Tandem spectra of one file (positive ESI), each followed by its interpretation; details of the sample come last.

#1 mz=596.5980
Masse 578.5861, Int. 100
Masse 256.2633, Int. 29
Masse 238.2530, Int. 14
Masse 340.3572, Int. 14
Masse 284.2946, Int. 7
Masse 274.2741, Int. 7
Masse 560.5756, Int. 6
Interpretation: Likely the lipid Cer 38:0;O2 (C38H77NO3, [M+H]+). (p = 0.82). Observed at 62.3 min.
Assigned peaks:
578.5861 C38H76NO2+
560.5756 C38H74NO+
340.3572 C22H46NO+
284.2946 C18H38NO+
274.2741 C16H36NO2+
256.2633 C16H34NO+
238.2530 C16H32N+

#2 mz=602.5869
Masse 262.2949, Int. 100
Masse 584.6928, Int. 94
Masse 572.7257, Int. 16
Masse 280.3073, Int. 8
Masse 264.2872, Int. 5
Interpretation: Ion formula C40H76NO2+; adduct and structure open. A better scan would help confirm this. Some main peaks are unassigned, so the spectrum may be mixed. Observed at 61.9 min.

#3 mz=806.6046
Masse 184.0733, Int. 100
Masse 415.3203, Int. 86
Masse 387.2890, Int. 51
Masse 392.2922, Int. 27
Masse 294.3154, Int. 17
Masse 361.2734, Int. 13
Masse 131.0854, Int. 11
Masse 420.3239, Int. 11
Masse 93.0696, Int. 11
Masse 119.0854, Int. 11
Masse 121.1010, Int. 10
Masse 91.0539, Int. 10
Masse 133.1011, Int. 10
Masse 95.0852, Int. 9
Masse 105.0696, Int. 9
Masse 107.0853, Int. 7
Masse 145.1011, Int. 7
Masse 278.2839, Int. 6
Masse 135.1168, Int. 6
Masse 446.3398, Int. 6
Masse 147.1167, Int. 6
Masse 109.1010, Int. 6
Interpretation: Best ion formula, uncertain: C47H85NO7P+. (p = 0.69). Observed at 61.8 min.
Assigned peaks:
446.3398 C24H49NO4P+
420.3239 C22H47NO4P+
415.3203 C27H43O3+
392.2922 C20H43NO4P+
387.2890 C25H39O3+
361.2734 C23H37O3+
294.3154 C20H40N+
278.2839 C19H36N+
184.0733 C5H15NO4P+
147.1167 C11H15+
145.1011 C11H13+
135.1168 C10H15+
133.1011 C10H13+
131.0854 C10H11+
121.1010 C9H13+
119.0854 C9H11+
109.1010 C8H13+
107.0853 C8H11+
105.0696 C8H9+
95.0852 C7H11+
93.0696 C7H9+
91.0539 C7H7+

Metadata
Species: Homo sapiens
Instrument: LTQ Orbitrap Velos
Method: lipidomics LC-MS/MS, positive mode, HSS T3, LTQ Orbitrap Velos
Treatment: mock infection (no virus)
Material: primary lung fibroblasts
Time: 12 h
Project: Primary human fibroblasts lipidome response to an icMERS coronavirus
